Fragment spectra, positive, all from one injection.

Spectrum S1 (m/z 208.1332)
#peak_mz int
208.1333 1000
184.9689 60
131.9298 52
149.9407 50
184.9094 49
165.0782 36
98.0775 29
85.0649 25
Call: Likely inorganic or metal-containing ion. RT 440 s.

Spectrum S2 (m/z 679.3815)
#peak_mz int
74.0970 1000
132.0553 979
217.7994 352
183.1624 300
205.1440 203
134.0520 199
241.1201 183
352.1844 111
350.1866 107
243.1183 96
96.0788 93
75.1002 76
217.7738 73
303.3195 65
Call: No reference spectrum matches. No formula scored well. Fragments with one fitting formula: 74.0970 C4H12N+. RT 519 s.

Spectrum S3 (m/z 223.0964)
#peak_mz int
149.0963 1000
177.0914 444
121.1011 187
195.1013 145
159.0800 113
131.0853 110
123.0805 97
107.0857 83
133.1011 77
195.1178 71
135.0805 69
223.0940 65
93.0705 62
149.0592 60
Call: Ion C12H15O4+, likely [M+H]+ of C12H14O4; structure open. RT 470 s.
Peak assignments: 195.1013 C11H15O3+; 177.0914 C11H13O2+; 149.0963 C10H13O+; 135.0805 C9H11O+; 133.1011 C10H13+; 131.0853 C10H11+; 123.0805 C8H11O+; 121.1011 C9H13+; 107.0857 C8H11+; 93.0705 C7H9+

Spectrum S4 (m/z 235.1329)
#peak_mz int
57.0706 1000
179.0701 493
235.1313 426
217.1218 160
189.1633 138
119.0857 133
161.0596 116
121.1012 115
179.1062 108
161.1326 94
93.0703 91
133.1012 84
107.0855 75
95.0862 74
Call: Ion C14H19O3+, likely [M+H]+ of C14H18O3; structure open. RT 530 s.
Peak assignments: 235.1313 C14H19O3+ precursor; 179.0701 C10H11O3+; 161.1326 C12H17+; 161.0596 C10H9O2+; 133.1012 C10H13+; 121.1012 C9H13+; 119.0857 C9H11+; 107.0855 C8H11+; 95.0862 C7H11+; 93.0703 C7H9+; 57.0706 C4H9+

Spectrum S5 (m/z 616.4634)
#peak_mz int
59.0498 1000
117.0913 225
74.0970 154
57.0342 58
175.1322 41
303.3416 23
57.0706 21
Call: [M+NH4]+ of C30H62O11, probably PPG (10), CC(O)COC(C)COC(C)COC(C)COC(C)COC(C)COC(C)COC(C)COC(C)COC(C)CO. Class: Organooxygen compounds. RT 498 s.
Peak assignments: 117.0913 C6H13O2+; 59.0498 C3H7O+; 57.0342 C3H5O+
Possible structures for C30H62O11 [M+NH4]+ (probability): PPG (10), CC(O)COC(C)COC(C)COC(C)COC(C)COC(C)COC(C)COC(C)COC(C)COC(C)CO 80%; CC(O)COC(C)COC(C)COC(C)COC(C)COCC(C)OCC(C)OCC(C)OCC(C)OCC(C)O 6%; not listed 14%

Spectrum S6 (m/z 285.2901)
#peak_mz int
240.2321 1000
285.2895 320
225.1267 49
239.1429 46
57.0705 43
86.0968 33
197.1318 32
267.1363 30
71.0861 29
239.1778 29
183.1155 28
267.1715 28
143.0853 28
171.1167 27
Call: [M+H]+ of C17H36N2O; probably N-[3-(Dimethylamino)propyl]dodecanamide, CCCCCCCCCCCC(=O)NCCCN(C)C or a near isomer. RT 457 s.
Peak assignments: 285.2895 C17H37N2O+ precursor; 240.2321 C15H30NO+; 57.0705 C4H9+
Possible structures for C17H36N2O [M+H]+ (probability): N-[3-(Dimethylamino)propyl]dodecanamide, CCCCCCCCCCCC(=O)NCCCN(C)C 72%; not listed 28%

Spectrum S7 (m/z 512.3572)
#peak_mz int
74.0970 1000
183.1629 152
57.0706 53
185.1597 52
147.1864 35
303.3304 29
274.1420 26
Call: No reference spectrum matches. Ranked ion formulas (unconfirmed): C28H50NO7+ (71% of fragment height). Fragments with one fitting formula: 74.0970 C4H12N+, 57.0706 C4H9+. RT 541 s.

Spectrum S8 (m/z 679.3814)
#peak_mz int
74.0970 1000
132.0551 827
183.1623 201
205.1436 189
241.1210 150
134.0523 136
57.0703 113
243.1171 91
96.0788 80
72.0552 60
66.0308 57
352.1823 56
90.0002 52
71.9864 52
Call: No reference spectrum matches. No formula scored well. Fragments with one fitting formula: 74.0970 C4H12N+, 57.0703 C4H9+. RT 566 s.

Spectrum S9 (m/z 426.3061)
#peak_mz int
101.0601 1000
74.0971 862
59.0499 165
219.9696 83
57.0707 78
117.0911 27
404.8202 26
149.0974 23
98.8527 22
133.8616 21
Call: Tentative composition C20H44NO8+. This ion alone may not settle the call. RT 430 s.
Peak assignments: 101.0601 C5H9O2+; 74.0971 C4H12N+; 59.0499 C3H7O+; 57.0707 C4H9+

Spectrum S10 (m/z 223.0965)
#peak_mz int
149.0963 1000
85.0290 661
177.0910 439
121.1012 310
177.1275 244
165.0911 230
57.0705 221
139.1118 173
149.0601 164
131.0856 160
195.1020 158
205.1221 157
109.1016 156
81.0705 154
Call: Ion C12H15O4+, likely [M+H]+ of C12H14O4; structure open. RT 438 s.
Peak assignments: 195.1020 C11H15O3+; 177.0910 C11H13O2+; 165.0911 C10H13O2+; 149.0963 C10H13O+; 149.0601 C9H9O2+; 139.1118 C9H15O+; 131.0856 C10H11+; 121.1012 C9H13+; 109.1016 C8H13+; 85.0290 C4H5O2+; 81.0705 C6H9+; 57.0705 C4H9+

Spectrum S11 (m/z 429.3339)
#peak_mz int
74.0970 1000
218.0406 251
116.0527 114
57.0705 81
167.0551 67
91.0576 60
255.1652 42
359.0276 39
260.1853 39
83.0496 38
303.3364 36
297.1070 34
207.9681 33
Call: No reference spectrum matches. No formula scored well. Fragments with one fitting formula: 74.0970 C4H12N+, 57.0705 C4H9+. RT 479 s.

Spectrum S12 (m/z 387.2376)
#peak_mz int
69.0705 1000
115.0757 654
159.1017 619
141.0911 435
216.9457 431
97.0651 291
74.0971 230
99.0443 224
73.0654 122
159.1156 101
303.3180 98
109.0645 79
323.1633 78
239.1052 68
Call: Tentative composition C20H35O7+. This scan alone may not settle the call. RT 429 s.
Peak assignments: 159.1017 C8H15O3+; 141.0911 C8H13O2+; 115.0757 C6H11O2+; 109.0645 C7H9O+; 99.0443 C5H7O2+; 97.0651 C6H9O+; 73.0654 C4H9O+; 69.0705 C5H9+

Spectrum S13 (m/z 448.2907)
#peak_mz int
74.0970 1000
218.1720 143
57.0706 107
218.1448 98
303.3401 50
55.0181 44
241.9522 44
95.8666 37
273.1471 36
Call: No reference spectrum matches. Ranked ion formulas (unconfirmed): C22H42NO8+ (40% of fragment height). Fragments with one fitting formula: 74.0970 C4H12N+. RT 539 s.

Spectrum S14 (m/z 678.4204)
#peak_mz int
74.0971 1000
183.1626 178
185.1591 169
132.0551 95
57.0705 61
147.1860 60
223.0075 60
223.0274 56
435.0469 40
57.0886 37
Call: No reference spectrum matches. No formula scored well. Fragments with one fitting formula: 74.0971 C4H12N+, 57.0705 C4H9+. RT 512 s.

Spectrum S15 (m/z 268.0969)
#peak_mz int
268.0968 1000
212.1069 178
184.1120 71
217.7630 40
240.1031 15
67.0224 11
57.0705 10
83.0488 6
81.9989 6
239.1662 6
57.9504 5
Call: The ion is C16H14NO3+. Class: Coumarins and derivatives. RT 544 s.
Peak assignments: 268.0968 C16H14NO3+ precursor; 240.1031 C15H14NO2+; 212.1069 C14H14NO+; 184.1120 C13H14N+
Possible structures (probability): Coumarin 343, O=C(O)c1cc2cc3c4c(c2oc1=O)CCCN4CCC3 as [M+H-H2O]+ 30%; Cc1cc(=O)oc2c1c(=O)n1c3c(cccc23)CCC1 as [M+H]+ 4%; not listed 66%

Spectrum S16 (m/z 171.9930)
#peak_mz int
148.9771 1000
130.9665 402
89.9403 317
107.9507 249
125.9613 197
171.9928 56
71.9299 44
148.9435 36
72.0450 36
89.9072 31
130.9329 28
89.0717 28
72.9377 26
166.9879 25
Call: Likely inorganic or metal-containing ion. RT 491 s.

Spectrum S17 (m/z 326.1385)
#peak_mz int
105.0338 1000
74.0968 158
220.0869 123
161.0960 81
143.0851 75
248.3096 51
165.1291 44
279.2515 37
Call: Tentative composition C19H20NO4+. RT 457 s.
Peak assignments: 161.0960 C11H13O+; 143.0851 C11H11+; 105.0338 C7H5O+; 74.0968 C4H12N+

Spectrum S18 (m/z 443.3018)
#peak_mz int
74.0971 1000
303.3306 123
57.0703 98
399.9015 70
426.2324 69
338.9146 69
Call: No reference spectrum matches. Ranked ion formulas (unconfirmed): C25H39N4O3+ (53% of fragment height). Fragments with one fitting formula: 74.0971 C4H12N+, 57.0703 C4H9+. RT 549 s.

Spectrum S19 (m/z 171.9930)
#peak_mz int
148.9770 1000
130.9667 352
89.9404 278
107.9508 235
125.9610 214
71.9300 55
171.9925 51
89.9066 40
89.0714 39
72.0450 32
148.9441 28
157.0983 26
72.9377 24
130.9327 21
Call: Likely inorganic or metal-containing ion. RT 450 s.

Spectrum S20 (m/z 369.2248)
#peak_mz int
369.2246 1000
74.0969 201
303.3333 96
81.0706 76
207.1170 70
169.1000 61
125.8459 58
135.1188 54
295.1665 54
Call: The ion is C18H34NaO6+. This ion alone may not settle the call. RT 433 s.

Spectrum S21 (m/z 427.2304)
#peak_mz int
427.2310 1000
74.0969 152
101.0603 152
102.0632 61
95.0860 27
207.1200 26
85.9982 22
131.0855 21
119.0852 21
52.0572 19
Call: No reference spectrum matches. No formula scored well. Fragments with one fitting formula: 131.0855 C10H11+, 101.0603 C5H9O2+, 95.0860 C7H11+, 74.0969 C4H12N+. RT 428 s.

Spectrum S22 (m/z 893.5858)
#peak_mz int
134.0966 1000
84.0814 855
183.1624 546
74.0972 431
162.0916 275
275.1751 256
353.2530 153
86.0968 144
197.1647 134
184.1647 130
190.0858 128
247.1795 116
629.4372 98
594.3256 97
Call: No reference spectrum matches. No formula scored well. Fragments with one fitting formula: 162.0916 C10H12NO+, 134.0966 C9H12N+, 86.0968 C5H12N+, 84.0814 C5H10N+. Often a marker: 84.0814 (lysine or pipecolate immonium); isomers are possible. RT 547 s.

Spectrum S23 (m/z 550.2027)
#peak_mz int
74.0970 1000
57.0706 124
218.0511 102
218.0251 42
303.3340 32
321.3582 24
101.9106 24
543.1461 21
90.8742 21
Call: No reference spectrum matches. Ranked ion formulas (unconfirmed): C31H34Cl2N3O2+ (57% of fragment height); C25H32N3O11+ (50% of fragment height). Fragments with one fitting formula: 74.0970 C4H12N+. RT 431 s.

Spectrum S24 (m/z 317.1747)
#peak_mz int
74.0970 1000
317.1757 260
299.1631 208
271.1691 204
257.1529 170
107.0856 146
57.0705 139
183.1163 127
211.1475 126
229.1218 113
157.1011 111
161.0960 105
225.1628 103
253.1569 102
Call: The ion is C19H25O4+. This ion alone may not settle the call. RT 456 s.

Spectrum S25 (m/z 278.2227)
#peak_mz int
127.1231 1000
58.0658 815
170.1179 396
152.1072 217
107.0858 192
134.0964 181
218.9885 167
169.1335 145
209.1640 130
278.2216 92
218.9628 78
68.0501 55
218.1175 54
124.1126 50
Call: Tentative composition C16H28N3O+. RT 471 s.
Peak assignments: 278.2216 C16H28N3O+ precursor; 169.1335 C9H17N2O+; 152.1072 C9H14NO+; 134.0964 C9H12N+; 127.1231 C7H15N2+; 124.1126 C8H14N+; 107.0858 C8H11+; 68.0501 C4H6N+; 58.0658 C3H8N+

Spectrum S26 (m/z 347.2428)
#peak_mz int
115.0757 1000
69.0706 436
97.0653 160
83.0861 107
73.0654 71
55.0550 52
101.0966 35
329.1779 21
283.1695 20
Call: [M+H]+ of C18H34O6; a weak lead is 6-(6-hydroxyhexanoyloxy)hexyl 6-hydroxyhexanoate, O=C(CCCCCO)OCCCCCCOC(=O)CCCCCO or something close to it. Class: Fatty Acyls. RT 433 s.
Peak assignments: 115.0757 C6H11O2+; 97.0653 C6H9O+; 83.0861 C6H11+; 73.0654 C4H9O+; 69.0706 C5H9+; 55.0550 C4H7+
Possible structures for C18H34O6 [M+H]+ (probability): 6-(6-hydroxyhexanoyloxy)hexyl 6-hydroxyhexanoate, O=C(CCCCCO)OCCCCCCOC(=O)CCCCCO 31%; O=C(CCCCCO)OCCCCCC(=O)OCCCCCCO (in silico) 3%; not listed 66%

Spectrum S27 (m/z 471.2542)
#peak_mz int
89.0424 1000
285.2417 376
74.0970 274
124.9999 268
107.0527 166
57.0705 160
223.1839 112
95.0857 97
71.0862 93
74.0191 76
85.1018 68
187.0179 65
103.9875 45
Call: Tentative composition C21H44O7PS+. RT 553 s.
Peak assignments: 124.9999 C2H6O4P+; 107.0527 C4H11OS+; 95.0857 C7H11+; 89.0424 C4H9S+; 85.1018 C6H13+; 71.0862 C5H11+; 57.0705 C4H9+

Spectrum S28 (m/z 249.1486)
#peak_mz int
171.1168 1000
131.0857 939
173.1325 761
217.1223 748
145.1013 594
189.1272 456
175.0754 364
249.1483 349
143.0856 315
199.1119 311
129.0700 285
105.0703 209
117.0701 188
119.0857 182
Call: Ion C15H21O3+, likely [M+H]+ of C15H20O3; structure open. RT 447 s.
Peak assignments: 249.1483 C15H21O3+ precursor; 217.1223 C14H17O2+; 199.1119 C14H15O+; 189.1272 C13H17O+; 175.0754 C11H11O2+; 173.1325 C13H17+; 171.1168 C13H15+; 145.1013 C11H13+; 143.0856 C11H11+; 131.0857 C10H11+; 129.0700 C10H9+; 119.0857 C9H11+; 117.0701 C9H9+; 105.0703 C8H9+

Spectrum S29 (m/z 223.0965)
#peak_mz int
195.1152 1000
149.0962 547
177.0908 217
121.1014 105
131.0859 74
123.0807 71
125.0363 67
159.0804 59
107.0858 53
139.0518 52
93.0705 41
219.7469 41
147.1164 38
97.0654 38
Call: Ion C12H15O4+, likely [M+H]+ of C12H14O4; structure open. Some main peaks are unassigned, so the spectrum may be mixed. RT 507 s.

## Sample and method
Source given for the study: environmental samples
Acquired on: Q Exactive
Study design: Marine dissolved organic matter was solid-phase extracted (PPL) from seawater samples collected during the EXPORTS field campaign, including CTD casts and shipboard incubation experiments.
Method: LC-MS/MS positive mode, Q Exactive
Material: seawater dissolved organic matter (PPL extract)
Setting: CTD cast seawater
Data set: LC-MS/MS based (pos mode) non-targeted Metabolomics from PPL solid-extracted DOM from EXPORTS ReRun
